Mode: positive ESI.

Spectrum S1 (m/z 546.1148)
331.072: 8 C19H11N2O4+ | 332.073: 2
349.083: 5 C19H13N2O5+ | 438.072: 3
456.081: 5 | 464.087: 8 C26H14N3O6+ (CH6O4 lost)
465.096: 3 | 467.089: 5 C26H15N2O7+ (CH5NO3 lost)
482.099: 3 | 485.099: 2
492.085: 33 C27H14N3O7+ (3 H2O lost) | 493.084: 12
494.087: 2 | 510.095: 100 C27H16N3O8+ (2 H2O lost)
511.096: 33 | 512.098: 6
528.104: 76 C27H18N3O9+ (H2O lost) | 529.107: 29
530.111: 5 | 546.114: 34 C27H20N3O10+ precursor
Annotation: C27H20N3O10+; most likely C27H19N3O10 as [M+H]+. No structure assigned. (p = 0.88). Eluted at 5.0 min.
Ranked candidates for C27H19N3O10 [M+H]+: O=C(O)c1cc(N=C2C=C(Nc3ccc(O)c(C(=O)O)c3)C(=Nc3ccc(O)c(C(=O)O)c3)C=C2O)ccc1O 17% | none of these 83%

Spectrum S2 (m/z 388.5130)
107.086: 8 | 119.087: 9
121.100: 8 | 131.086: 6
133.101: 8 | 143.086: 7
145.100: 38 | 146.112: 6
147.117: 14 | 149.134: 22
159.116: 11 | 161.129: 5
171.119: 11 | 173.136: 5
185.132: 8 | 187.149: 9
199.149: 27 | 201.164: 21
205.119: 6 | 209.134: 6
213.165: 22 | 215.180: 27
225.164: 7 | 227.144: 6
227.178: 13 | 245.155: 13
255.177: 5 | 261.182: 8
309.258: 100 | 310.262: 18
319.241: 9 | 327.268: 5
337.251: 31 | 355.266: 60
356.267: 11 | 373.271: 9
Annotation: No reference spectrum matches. Formula: undetermined. Fragments with one fitting formula: 149.134 C11H17+, 131.086 C10H11+, 119.087 C9H11+, 107.086 C8H11+. Eluted at 5.6 min.

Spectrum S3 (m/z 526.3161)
95.088: 5 | 107.087: 5 C8H11+
119.085: 6 C9H11+ | 133.102: 7 C10H13+
135.117: 6 C10H15+ | 136.038: 5
145.101: 29 C11H13+ | 147.117: 10 C11H15+
149.133: 18 C11H17+ | 154.049: 8 C7H8NO3+
159.116: 7 | 161.131: 10
175.151: 7 | 185.130: 5
199.150: 15 C15H19+ | 201.165: 16 C15H21+
213.165: 8 C16H21+ | 215.178: 12 C16H23+
227.141: 5 | 229.158: 7 C16H21O+
236.092: 6 C12H14NO4+ | 241.194: 5 C18H25+
245.154: 8 C16H21O2+ | 309.259: 100 C23H33+
310.262: 23 | 319.244: 9 C24H31+
320.247: 5 C16H34NO5+ | 327.269: 6 C23H35O+
337.251: 24 | 338.256: 9
339.267: 15 C24H35O+ | 355.263: 57 C24H35O2+
356.267: 16 | 373.272: 11
492.313: 14 | 526.318: 9 C31H44NO6+ precursor
Annotation: Best ion formula, uncertain: C31H44NO6+. This ion alone may not settle the call. (p = 0.64). Eluted at 5.8 min.

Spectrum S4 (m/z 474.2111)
141.055: 14 C7H9O3+ | 178.077: 8
179.089: 12 | 180.084: 5
207.092: 85 | 208.094: 12
229.079: 5 | 235.099: 6
240.119: 5 | 271.131: 11 C15H20NaO3+
272.140: 4 | 285.137: 9
286.144: 6 | 300.148: 85
301.151: 17 | 313.131: 4
328.151: 30 C17H23NNaO4+ | 329.156: 8
346.151: 13 | 347.101: 5 C18H16N2NaO4+
347.150: 4 | 356.148: 7 C19H19N5NaO+
374.159: 6 | 380.332: 100
381.335: 13 | 398.341: 25
399.174: 5 | 417.185: 6
418.208: 6 | 428.204: 5
431.204: 5 C23H28N4NaO3+ (HNCO lost) | 446.202: 17
447.158: 7 | 474.212: 25 C24H29N5NaO4+ precursor
Annotation: Best ion formula, uncertain: C24H29N5NaO4+. (p = 0.86). Eluted at 4.4 min.

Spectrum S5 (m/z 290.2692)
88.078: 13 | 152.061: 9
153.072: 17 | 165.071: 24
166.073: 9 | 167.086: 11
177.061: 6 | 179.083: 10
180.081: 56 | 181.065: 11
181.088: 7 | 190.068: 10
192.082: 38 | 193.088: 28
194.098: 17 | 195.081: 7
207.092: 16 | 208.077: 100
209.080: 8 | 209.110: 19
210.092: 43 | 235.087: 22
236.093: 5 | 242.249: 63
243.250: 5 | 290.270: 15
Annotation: Ion formula C16H36NO3+; adduct and structure open. A better scan would help confirm this. Some main peaks are unassigned, so the spectrum may be mixed. Eluted at 5.4 min.

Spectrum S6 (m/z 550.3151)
514.295: 3 | 532.301: 54 C31H43NNaO5+ (H2O lost)
533.306: 14 | 534.308: 4
548.273: 3 | 550.314: 100 C31H45NNaO6+ precursor
Annotation: C31H45NNaO6+; most likely C31H45NO6 as [M+Na]+. No structure assigned. (p = 0.75). Eluted at 5.8 min.
Ranked candidates for C31H45NO6 [M+Na]+: CC(CCC(=O)Nc1ccc(O)c(C(=O)O)c1)C1CCC2C3CCC4CC(O)CCC4(C)C3CC(O)C12C (in silico) 14% | none of these 86%

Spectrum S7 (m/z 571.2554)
130.066: 27 C9H8N+ | 131.067: 3
299.103: 24 C16H15N2O4+ | 300.104: 3
305.113: 3 | 306.118: 2
317.114: 100 C16H17N2O5+ | 318.117: 18
319.119: 4
Annotation: C32H35N4O6+; most likely C32H34N4O6 as [M+H]+. No structure assigned. (p = 0.81). Eluted at 4.2 min.

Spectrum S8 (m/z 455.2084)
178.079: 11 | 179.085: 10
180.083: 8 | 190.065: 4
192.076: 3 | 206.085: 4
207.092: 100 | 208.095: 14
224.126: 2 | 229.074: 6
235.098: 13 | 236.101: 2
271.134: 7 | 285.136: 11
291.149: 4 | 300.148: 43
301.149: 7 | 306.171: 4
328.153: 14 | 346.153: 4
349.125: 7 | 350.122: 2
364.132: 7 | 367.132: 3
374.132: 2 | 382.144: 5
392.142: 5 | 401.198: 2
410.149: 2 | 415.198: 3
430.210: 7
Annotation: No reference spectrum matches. Tentative formulas, best first: C27H27N4O3+, score 0.09. Eluted at 5.4 min.

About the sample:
Organism or sample type: Homo sapiens
MS platform: impact
Study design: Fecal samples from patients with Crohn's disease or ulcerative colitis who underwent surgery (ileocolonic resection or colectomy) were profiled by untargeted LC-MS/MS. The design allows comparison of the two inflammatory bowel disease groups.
Sample: clinical group: Crohn's disease; material: feces; treatment: surgery (ileocolonic resection or colectomy)
Project: SEED Grants - IBD Fecal
